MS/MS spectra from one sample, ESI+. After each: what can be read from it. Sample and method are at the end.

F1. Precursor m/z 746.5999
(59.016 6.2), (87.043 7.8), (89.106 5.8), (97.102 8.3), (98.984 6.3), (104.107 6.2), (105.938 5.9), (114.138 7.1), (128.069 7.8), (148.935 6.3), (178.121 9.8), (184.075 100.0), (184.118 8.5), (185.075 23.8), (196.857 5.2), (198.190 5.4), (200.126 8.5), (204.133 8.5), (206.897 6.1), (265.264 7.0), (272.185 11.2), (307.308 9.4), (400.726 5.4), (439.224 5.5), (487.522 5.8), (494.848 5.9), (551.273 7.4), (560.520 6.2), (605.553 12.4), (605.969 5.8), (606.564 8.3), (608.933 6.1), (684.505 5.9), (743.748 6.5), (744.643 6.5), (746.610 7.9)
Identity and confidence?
By mass alone: 104.107 C5H14NO+, 97.102 C7H13+. Eluted at 11.9 min.

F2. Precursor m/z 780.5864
(86.097 14.0) "C5H12N+", (105.069 13.5) "C8H9+", (109.102 17.8) "C8H13+", (121.100 12.1) "C9H13+", (123.146 12.4), (135.121 10.5), (146.983 11.4), (163.119 14.6), (176.158 19.0), (183.824 12.1), (184.074 100.0), (195.007 11.4), (251.164 11.0) "C15H23O3+", (265.248 13.0), (339.173 15.8), (339.289 13.3) "C21H39O3+", (339.723 13.5), (340.289 17.8), (341.302 10.8), (361.280 16.0), (389.305 28.6) "C25H41O3+", (390.314 10.3), (392.292 18.5), (393.319 16.9), (395.348 10.8), (421.326 14.6), (541.960 13.0), (605.546 14.9), (615.568 14.9), (639.602 11.2), (687.627 12.6) "C45H83O4+ (loss of NO3P)", (693.988 15.3), (694.836 10.5), (743.374 10.5), (751.510 11.2), (769.622 10.8)
Best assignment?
Ion formula probably C45H83NO7P+. Eluted at 8.1 min.

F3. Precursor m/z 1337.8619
(168.071 9.7), (204.088 11.2) "C8H14NO5+", (275.151 11.4), (357.939 7.2) "C3H4NO19+", (366.139 100.0) "C14H24NO10+", (367.136 8.6), (367.186 6.7) "C18H27N2O6+", (474.266 6.7) "C30H36NO4+", (528.198 18.9), (553.446 9.5), (630.600 10.5), (631.623 7.4), (685.504 10.1), (690.235 8.0), (710.544 8.4), (726.614 10.1), (768.568 8.4), (769.575 13.0), (773.520 9.9), (793.663 9.1), (794.600 18.7), (810.645 9.7), (811.679 8.6), (834.697 9.1), (879.545 14.9) "C43H79N2O16+", (879.751 6.5), (883.464 8.0) "C40H71N2O19+", (912.628 9.3) "C46H90NO16+", (922.002 6.7), (954.736 8.8), (955.725 11.2), (1320.801 7.4), (1321.820 6.7), (1323.106 7.4), (1334.388 14.7), (1334.809 6.7)
Annotation?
Ion formula probably C68H125N2O23+. Eluted at 8.1 min.
Ranked candidates for C68H124N2O23 [M+H]+: Gb4Cer d18:1/24:1, CCCCCCCCC=CCCCCCCCCCCCCCC(=O)NC(COC1OC(CO)C(OC2OC(CO)C(OC3OC(CO)C(O)C(OC4OC(CO)C(O)C(O)C4NC(C)=O)C3O)C(O)C2O)C(O)C1O)C(O)C=CCCCCCCCCCCCCC (6%); GA1 d18:1/24:1, CCCCCCCCC=CCCCCCCCCCCCCCC(=O)NC(COC1OC(CO)C(OC2OC(CO)C(OC3OC(CO)C(O)C(OC4OC(CO)C(O)C(O)C4O)C3NC(C)=O)C(O)C2O)C(O)C1O)C(O)C=CCCCCCCCCCCCCC (5%); other (89%)

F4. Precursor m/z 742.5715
(86.099 4.9), (87.046 4.9), (133.088 4.1), (146.984 6.9) "C4H4O4P+", (151.075 4.5) "C9H11O2+", (184.075 100.0), (189.112 4.0) "C9H17O4+", (216.923 4.1), (223.061 5.5), (265.254 4.6) "C18H33O+", (267.266 4.0), (275.231 4.7), (339.285 4.1), (385.158 4.9), (406.324 4.5), (537.528 4.0), (559.501 4.7), (605.550 14.9) "C39H73O4+ (loss of C3H8NO3P)", (683.506 11.3) "C39H72O7P+ (loss of C3H9N)", (685.490 5.4), (741.024 4.4)
Annotation?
Ion C42H81NO7P+, likely [M+H]+ of C42H80NO7P; structure open. Class: Glycerophospholipids. Eluted at 10.8 min.

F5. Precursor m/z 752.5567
(91.055 13.5) "C7H7+", (105.071 20.5) "C8H9+", (107.083 13.3), (108.095 14.7), (117.075 17.2), (135.068 14.7), (135.089 13.0), (137.132 16.2) "C10H17+", (146.987 28.7), (151.144 13.3), (163.147 13.0) "C12H19+", (164.009 24.2), (176.144 21.3) "C12H18N+", (184.075 100.0), (185.078 15.0), (185.131 14.7) "C14H17+", (186.081 18.1), (199.145 15.0), (247.244 13.8) "C18H31+", (307.292 17.2), (319.217 13.5), (319.266 16.7), (337.267 23.7), (339.315 18.4), (363.284 37.7), (478.305 16.4), (491.268 14.5), (508.537 22.7), (549.492 16.2), (550.494 13.5), (571.456 19.6), (607.555 14.7), (611.534 16.2), (738.548 14.2) "C42H77NO7P+ (loss of CH2)", (748.624 18.8), (750.529 18.1)
Which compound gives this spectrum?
Ion formula probably C43H79NO7P+. Class: Glycerophospholipids. Eluted at 10.1 min.

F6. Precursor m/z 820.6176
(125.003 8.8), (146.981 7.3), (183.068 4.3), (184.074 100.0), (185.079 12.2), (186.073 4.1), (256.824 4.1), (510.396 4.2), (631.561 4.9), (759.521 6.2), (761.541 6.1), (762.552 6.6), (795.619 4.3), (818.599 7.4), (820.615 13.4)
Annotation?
Likely the lipid PC O-40:6 (C48H86NO7P, [M+H]+). Eluted at 9.4 min.

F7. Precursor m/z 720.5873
(80.952 13.0), (85.101 10.3) "C6H13+", (87.054 11.3), (87.102 11.4), (117.094 6.3), (120.966 8.2), (148.003 8.4), (157.103 7.7), (162.965 6.3), (176.134 10.1), (184.074 100.0), (184.108 23.0), (185.077 18.8), (185.118 9.3) "C10H17O3+", (195.007 9.6), (285.835 6.3), (343.780 8.5), (364.259 9.0) "C18H39NO4P+", (377.303 6.6) "C24H41O3+", (415.257 8.5), (421.261 6.4), (423.177 9.0), (465.790 7.4), (478.336 8.2), (481.471 6.6), (493.236 6.3), (532.323 8.2), (539.252 6.4), (551.013 6.4), (577.512 9.3), (579.571 9.2) "C38H75O3+ (loss of C2H8NO4P)", (620.981 8.4), (664.517 7.2), (679.484 7.7), (717.205 6.4), (718.574 7.9)
Best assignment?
Ion formula probably C40H83NO7P+. Eluted at 11.0 min.

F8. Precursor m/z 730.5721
(87.046 8.5), (111.086 8.3), (125.094 6.8), (127.927 8.0), (146.983 11.3), (157.128 7.6), (163.147 7.3) "C12H19+", (166.080 6.3), (184.074 100.0), (184.109 11.8) "C6H19NO3P+", (191.146 7.3), (215.164 6.6) "C12H23O3+", (247.244 6.9) "C18H31+", (251.163 8.0) "C15H23O3+", (261.172 6.6), (265.245 6.6), (290.284 7.9) "C20H36N+", (306.281 6.7) "C20H36NO+", (307.293 6.6), (325.186 9.2), (333.785 6.2), (337.274 10.5) "C21H37O3+", (339.287 36.8) "C21H39O3+", (340.296 16.2), (341.301 6.3), (387.014 7.6), (392.292 6.6), (396.986 6.7), (402.244 8.3) "C20H37NO5P+", (545.449 6.7), (590.559 8.6) "C35H77NO3P+ (loss of C6H4O4)", (631.571 7.9) "C41H75O4+ (loss of H6NO3P)", (689.449 6.8), (727.462 6.9), (727.962 8.1), (728.983 8.8)
Annotation?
Ion formula probably C41H81NO7P+. Eluted at 10.6 min.

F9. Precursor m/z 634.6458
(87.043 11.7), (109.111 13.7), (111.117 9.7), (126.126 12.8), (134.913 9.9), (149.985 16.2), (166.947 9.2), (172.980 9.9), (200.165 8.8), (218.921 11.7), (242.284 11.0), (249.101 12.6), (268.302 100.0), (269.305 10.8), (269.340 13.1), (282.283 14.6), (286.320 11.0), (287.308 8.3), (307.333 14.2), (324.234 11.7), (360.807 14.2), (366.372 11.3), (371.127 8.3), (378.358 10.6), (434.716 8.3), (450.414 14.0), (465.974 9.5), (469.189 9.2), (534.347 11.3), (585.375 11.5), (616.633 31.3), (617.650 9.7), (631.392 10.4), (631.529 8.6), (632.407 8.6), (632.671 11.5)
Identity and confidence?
Mass differences fit H2O to 616.633. By mass alone: 111.117 C8H15+. Eluted at 11.3 min.

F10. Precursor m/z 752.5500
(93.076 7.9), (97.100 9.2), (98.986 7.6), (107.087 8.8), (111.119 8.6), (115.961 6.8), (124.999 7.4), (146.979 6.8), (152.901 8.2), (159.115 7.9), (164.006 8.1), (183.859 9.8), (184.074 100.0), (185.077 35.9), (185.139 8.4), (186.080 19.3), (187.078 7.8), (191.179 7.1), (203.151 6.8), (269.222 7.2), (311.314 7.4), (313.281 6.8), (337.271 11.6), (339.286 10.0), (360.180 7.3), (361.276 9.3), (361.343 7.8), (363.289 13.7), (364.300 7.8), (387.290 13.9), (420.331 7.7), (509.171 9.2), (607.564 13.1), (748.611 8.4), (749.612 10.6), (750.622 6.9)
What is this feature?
By mass alone: 97.100 C7H13+. Eluted at 9.0 min.

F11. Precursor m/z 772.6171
(84.097 8.3), (86.096 8.4) "C5H12N+", (120.972 9.5), (124.072 6.6), (146.979 6.1), (164.011 12.4) "C4H7NO4P+", (167.083 5.6) "C6H16O3P+", (183.216 5.2), (184.075 100.0), (184.116 7.3), (185.078 5.4), (195.004 10.9) "C5H8O6P+", (203.132 8.3), (225.046 5.1), (240.240 5.4), (267.149 10.4), (281.849 5.6), (304.995 11.4), (307.305 6.5), (527.034 6.5), (560.770 5.9), (564.545 6.1), (586.044 5.5), (631.047 6.6), (631.786 5.1), (659.596 5.4) "C43H79O4+ (loss of CH8NO3P)", (709.502 6.0), (710.511 5.7), (711.515 6.1), (733.527 5.6), (751.015 6.8), (768.535 9.4), (768.616 5.2), (769.618 5.5), (770.582 18.6), (772.621 15.6) "C44H87NO7P+ (precursor)"
What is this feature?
Tentatively the lipid PC O-36:2 (C44H86NO7P, [M+H]+). Eluted at 12.0 min.

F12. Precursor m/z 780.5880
(86.097 4.1) "C5H12N+", (95.087 4.2), (121.111 4.3), (146.981 8.7), (171.117 4.1) "C13H15+", (184.074 100.0), (185.082 12.7) "C9H13O4+", (185.111 5.1), (187.149 5.5) "C14H19+", (341.304 5.4) "C21H41O3+", (348.781 4.3), (357.296 4.3), (361.267 7.2), (362.279 4.8), (363.281 4.6), (389.308 12.8), (390.306 10.7), (391.315 4.6), (392.295 4.1), (417.341 4.2), (420.315 6.0), (466.326 5.2) "C23H49NO6P+", (481.322 4.3), (578.513 4.2) "C36H68NO4+", (597.487 5.6), (607.555 4.5), (610.518 4.1), (635.544 4.8) "C43H71O3+ (loss of C2H12NO4P)", (641.595 5.2), (693.991 9.4), (694.997 4.6)
Which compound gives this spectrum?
Ion formula probably C45H83NO7P+. Eluted at 9.0 min.

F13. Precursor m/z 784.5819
(86.099 8.4), (135.117 7.4) "C10H15+", (145.091 8.4), (146.982 9.2), (176.071 9.4) "C10H10NO2+", (184.074 100.0), (185.081 6.6) "C9H13O4+", (203.131 9.1), (225.225 6.8), (233.178 7.5), (252.163 7.8), (264.181 6.9) "C12H26NO5+", (333.287 6.6), (337.267 10.3), (354.144 6.8), (355.199 6.9), (361.282 10.1), (389.242 7.7), (428.843 9.7), (448.008 8.4), (493.209 6.9), (515.340 6.8), (561.448 10.3), (604.541 6.9), (643.567 8.9) "C42H75O4+ (loss of C2H8NO4P)", (683.582 9.7), (725.515 7.7) "C41H74O8P+ (loss of C3H9N)", (729.468 7.1), (745.490 6.8), (767.655 9.7), (775.247 7.8), (779.648 8.7), (781.503 8.7), (782.563 6.8), (782.619 7.7), (784.593 8.4) "C44H83NO8P+ (precursor)"
What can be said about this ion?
Ion formula probably C44H83NO8P+. Class: Glycerophospholipids. Eluted at 11.2 min.

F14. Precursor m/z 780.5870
(95.089 7.9), (115.077 7.7), (134.109 8.9), (135.115 8.2), (144.049 9.5), (146.983 25.6) "C4H4O4P+", (177.175 8.1), (184.073 100.0), (186.130 8.8), (230.141 7.7) "C11H20NO4+", (302.719 9.3), (307.305 7.7), (311.251 8.1), (315.269 8.3) "C22H35O+", (342.296 11.6), (342.771 7.7), (361.272 10.6) "C23H37O3+", (362.270 12.5) "C22H36NO3+", (387.285 10.0), (389.305 10.1) "C25H41O3+", (421.328 9.5) "C26H45O4+", (575.500 7.9) "C37H67O4+", (576.504 8.1), (577.519 9.1) "C37H69O4+", (597.483 11.7), (598.490 12.1), (639.566 10.6), (640.581 9.5) "C39H79NO3P+ (loss of C6H4O4)", (641.588 13.3) "C43H77O3+ (loss of C2H6NO4P)", (662.611 9.0) "C42H80NO4+ (loss of C3H3O3P)", (693.993 24.4), (721.472 13.2), (722.477 8.7), (723.480 11.4), (723.644 8.7), (778.681 8.2)
Best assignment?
Ion formula probably C45H83NO7P+. Eluted at 10.0 min.

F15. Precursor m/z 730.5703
(95.088 12.3), (109.106 12.0), (121.102 7.0) "C9H13+", (125.003 8.9), (129.105 8.3), (140.884 11.7), (149.132 10.3) "C11H17+", (150.138 9.4), (161.115 7.2), (163.144 7.0), (169.199 7.8), (175.096 10.0) "C8H15O4+", (176.068 7.8), (184.074 100.0), (185.075 7.0), (203.143 7.8) "C14H19O+", (214.802 10.3), (224.128 7.8) "C12H18NO3+", (253.246 7.8), (294.314 10.0) "C20H40N+", (307.299 8.6) "C21H39O+", (312.329 7.2) "C20H42NO+", (337.273 22.2) "C21H37O3+", (339.289 61.9) "C21H39O3+", (340.292 17.2), (366.150 8.4), (402.961 7.3), (434.686 7.3), (478.330 7.3) "C24H49NO6P+", (512.432 9.0), (542.496 8.6), (549.477 7.2), (587.517 8.1) "C35H72O4P+ (loss of C6H9NO3)", (589.556 15.4) "C39H73O3+ (loss of C2H8NO4P)", (590.559 7.6), (602.548 9.8)
Annotation?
Ion formula probably C41H81NO7P+. Eluted at 8.2 min.

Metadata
Mass spectrometer: maXis
Run type: blank
Project: CF Strains ASM Media
Keywords: Cystic Fibrosis, isolates, pathogen
